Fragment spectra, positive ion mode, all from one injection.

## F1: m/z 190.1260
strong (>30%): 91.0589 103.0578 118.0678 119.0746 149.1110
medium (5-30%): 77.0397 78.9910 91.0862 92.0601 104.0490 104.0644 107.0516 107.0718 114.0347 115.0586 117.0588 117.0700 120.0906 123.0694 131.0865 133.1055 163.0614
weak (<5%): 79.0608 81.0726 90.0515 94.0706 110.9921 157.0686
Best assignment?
No confident match or formula. Elutes at 1.5 min.

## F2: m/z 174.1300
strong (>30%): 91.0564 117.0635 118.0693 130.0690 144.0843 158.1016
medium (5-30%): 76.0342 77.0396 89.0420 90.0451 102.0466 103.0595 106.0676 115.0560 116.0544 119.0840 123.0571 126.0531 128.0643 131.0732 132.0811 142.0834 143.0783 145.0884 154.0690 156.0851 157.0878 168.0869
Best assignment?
Precursor loses C3H9N to 115.0560, C5H8 to 106.0676. Fragments with one fitting formula: 132.0811 C9H10N+, 77.0396 C6H5+. Elutes at 1.6 min.

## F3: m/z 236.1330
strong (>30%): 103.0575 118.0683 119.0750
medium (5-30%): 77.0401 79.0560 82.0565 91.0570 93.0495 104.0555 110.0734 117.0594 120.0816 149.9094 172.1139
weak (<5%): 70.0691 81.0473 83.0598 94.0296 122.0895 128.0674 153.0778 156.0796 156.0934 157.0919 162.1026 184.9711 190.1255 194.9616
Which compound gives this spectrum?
No confident match or formula. Elutes at 1.5 min.

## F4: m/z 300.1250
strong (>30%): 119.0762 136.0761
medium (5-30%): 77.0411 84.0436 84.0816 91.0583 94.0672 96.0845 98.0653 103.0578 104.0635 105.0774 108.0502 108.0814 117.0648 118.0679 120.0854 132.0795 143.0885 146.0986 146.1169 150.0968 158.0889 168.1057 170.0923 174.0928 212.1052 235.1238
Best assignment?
C17H18NO4+; most likely C17H17NO4 as [M+H]+. No structure assigned. Some main peaks are unassigned, so the spectrum may be mixed. Elutes at 1.4 min.

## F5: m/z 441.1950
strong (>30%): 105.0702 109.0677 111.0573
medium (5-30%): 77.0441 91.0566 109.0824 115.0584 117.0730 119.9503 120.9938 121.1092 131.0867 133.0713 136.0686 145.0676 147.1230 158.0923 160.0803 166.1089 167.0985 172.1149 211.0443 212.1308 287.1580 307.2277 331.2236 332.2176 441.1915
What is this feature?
Fragments with one fitting formula: 131.0867 C10H11+, 105.0702 C8H9+. Elutes at 1.6 min.

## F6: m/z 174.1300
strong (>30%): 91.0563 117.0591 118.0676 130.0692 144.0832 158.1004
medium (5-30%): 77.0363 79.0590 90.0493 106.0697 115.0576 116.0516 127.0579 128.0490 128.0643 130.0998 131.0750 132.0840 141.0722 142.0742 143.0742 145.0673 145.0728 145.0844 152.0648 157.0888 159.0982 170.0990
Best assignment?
Precursor loses C4H8 to 118.0676. Elutes at 1.6 min.

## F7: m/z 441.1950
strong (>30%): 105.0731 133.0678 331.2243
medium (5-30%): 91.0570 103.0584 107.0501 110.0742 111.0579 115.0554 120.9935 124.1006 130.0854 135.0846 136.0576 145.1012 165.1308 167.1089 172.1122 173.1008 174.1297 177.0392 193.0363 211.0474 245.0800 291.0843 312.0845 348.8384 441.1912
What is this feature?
Fragments with one fitting formula: 174.1297 C12H16N+, 115.0554 C9H7+, 107.0501 C7H7O+. Elutes at 1.5 min.

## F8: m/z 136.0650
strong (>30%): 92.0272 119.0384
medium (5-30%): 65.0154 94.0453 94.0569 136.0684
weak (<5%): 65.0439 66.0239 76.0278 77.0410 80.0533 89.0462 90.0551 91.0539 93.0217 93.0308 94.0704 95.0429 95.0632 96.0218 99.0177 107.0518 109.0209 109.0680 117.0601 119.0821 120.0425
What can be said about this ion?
Precursor loses NH3 to 119.0384. Candidate ion formulas, none certain: C4H11ClN3+ 0.09. Elutes at 1.6 min.

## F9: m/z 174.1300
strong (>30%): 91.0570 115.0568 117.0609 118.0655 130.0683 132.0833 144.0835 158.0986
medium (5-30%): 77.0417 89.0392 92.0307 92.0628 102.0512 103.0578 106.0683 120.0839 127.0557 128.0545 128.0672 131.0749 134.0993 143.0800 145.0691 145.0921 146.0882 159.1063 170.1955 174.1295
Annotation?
Precursor loses C3H6 to 132.0833, C3H9N to 115.0568. Fragments with one fitting formula: 89.0392 C7H5+. Elutes at 1.5 min.

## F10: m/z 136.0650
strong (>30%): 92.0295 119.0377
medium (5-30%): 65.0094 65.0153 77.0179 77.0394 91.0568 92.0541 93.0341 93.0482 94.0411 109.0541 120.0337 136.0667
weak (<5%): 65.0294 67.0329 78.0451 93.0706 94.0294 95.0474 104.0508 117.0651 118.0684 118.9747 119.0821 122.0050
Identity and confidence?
Precursor loses NH3 to 119.0377. Fragments with one fitting formula: 77.0394 C6H5+. Elutes at 1.6 min.

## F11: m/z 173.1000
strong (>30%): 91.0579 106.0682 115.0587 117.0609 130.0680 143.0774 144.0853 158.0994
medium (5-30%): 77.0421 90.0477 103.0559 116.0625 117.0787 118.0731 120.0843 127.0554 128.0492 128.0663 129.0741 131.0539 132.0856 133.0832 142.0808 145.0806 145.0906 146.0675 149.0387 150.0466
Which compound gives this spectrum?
Unknown. Elutes at 1.5 min.

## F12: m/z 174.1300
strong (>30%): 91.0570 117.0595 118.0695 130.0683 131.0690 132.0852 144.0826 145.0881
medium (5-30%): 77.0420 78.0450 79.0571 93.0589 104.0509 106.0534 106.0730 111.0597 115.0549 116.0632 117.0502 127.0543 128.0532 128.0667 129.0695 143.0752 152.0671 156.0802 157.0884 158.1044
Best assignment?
Precursor loses C3H9N to 115.0549. Fragments with one fitting formula: 115.0549 C9H7+, 104.0509 C7H6N+. Elutes at 1.6 min.

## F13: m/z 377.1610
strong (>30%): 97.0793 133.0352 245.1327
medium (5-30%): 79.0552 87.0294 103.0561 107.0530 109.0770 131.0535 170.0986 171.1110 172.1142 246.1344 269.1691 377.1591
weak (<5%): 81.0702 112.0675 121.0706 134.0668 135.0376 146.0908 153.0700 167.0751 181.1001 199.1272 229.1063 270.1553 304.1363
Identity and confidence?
Fragments with one fitting formula: 109.0770 C6H9N2+, 79.0552 C6H7+. Elutes at 1.6 min.

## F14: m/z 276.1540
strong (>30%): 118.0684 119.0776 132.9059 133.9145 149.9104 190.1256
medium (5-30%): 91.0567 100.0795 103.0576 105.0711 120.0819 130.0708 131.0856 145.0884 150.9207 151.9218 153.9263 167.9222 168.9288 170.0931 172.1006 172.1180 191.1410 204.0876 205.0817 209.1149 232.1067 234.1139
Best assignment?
Fragments with one fitting formula: 105.0711 C8H9+. Elutes at 1.6 min.

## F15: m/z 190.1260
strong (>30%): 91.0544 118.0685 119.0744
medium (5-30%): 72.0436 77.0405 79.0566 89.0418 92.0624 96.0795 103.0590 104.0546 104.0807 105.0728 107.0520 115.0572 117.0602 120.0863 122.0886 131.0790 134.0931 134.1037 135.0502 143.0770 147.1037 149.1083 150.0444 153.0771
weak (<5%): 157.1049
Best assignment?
Unassigned. Elutes at 1.5 min.

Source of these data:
Organism: Bacillus velezensis and Burkholderia glumae
MS platform: Xevo G2 Q-Tof
Preparation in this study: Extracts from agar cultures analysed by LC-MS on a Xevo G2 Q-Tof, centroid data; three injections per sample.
Run details: treatment: co-culture with B. glumae; setting: co-culture zone, B. velezensis side
Dataset: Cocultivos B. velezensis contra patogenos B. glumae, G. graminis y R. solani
